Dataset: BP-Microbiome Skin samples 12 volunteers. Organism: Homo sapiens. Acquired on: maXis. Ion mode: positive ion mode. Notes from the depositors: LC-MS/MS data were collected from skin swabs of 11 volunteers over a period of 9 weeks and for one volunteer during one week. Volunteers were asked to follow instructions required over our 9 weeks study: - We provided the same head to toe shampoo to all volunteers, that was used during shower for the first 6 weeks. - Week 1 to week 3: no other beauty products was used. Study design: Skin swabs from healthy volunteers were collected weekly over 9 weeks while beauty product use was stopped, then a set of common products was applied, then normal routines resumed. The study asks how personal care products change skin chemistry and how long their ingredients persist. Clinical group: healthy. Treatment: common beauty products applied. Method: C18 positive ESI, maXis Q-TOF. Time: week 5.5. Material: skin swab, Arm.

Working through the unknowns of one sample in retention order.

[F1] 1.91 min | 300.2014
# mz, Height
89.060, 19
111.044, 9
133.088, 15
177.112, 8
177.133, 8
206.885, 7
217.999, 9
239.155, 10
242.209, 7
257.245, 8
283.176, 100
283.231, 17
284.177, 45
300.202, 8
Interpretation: [M+NH4]+ of C12H26O7, probably Hexaethylene glycol, OCCOCCOCCOCCOCCOCCO. This scan alone may not settle the call. (p = 0.79).
Possible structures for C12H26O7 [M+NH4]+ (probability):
Hexaethylene glycol, OCCOCCOCCOCCOCCOCCO (0.79)
not listed (0.21)
Fragment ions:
89.060: C4H9O2+ from *CCOCCO
111.044: C6H7O2+
283.176: C12H27O7+ (loss of NH3)
300.202: C12H30NO7+ (precursor)

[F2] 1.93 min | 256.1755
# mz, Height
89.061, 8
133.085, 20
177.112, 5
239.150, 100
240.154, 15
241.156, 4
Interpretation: [M+NH4]+ of C10H22O6, probably pentaethylene glycol, OCCOCCOCCOCCOCCO. Class: Organooxygen compounds. (p = 0.90).
Possible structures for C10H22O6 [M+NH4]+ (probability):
pentaethylene glycol, OCCOCCOCCOCCOCCO (0.90)
not listed (0.10)
Fragment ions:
89.061: C4H9O2+ from *CCOCCO
133.085: C6H13O3+ from *CCOCCOCCO
177.112: C8H17O4+ from *CCOCCOCCOCCO
239.150: C10H23O6+ (loss of NH3)

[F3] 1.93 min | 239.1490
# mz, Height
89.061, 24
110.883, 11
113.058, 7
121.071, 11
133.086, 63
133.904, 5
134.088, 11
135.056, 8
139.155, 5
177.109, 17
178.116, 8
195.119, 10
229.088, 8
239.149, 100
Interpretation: [M+H]+ of C10H22O6, probably pentaethylene glycol, OCCOCCOCCOCCOCCO. Class: Organooxygen compounds. This scan alone may not settle the call. (p = 0.83).
Possible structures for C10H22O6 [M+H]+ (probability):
pentaethylene glycol, OCCOCCOCCOCCOCCO (0.83)
not listed (0.17)
Fragment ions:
89.061: C4H9O2+ from *CCOCCO
113.058: C6H9O2+
133.086: C6H13O3+ from *CCOCCOCCO
239.149: C10H23O6+ (precursor)

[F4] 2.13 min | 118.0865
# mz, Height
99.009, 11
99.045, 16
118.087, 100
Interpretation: Ion formula probably C5H12NO2+.

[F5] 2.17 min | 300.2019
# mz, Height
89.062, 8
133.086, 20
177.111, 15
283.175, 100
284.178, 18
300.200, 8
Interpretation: Neutral losses: NH3 to 283.175.

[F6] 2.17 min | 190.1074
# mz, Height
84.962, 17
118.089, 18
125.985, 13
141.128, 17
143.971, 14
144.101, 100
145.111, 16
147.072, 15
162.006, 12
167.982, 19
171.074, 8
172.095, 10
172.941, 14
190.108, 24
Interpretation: Ion formula probably C8H16NO4+.

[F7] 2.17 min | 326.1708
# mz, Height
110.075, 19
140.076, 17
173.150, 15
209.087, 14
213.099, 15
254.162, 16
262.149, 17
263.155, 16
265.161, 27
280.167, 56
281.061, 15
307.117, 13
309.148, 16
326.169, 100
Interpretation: Ion formula probably C15H24N3O5+. This scan alone may not settle the call.

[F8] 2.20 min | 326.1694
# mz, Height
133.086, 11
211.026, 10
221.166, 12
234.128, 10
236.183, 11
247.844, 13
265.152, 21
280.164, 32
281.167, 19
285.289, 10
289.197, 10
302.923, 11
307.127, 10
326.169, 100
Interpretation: Ion formula probably C15H24N3O5+. This scan alone may not settle the call.
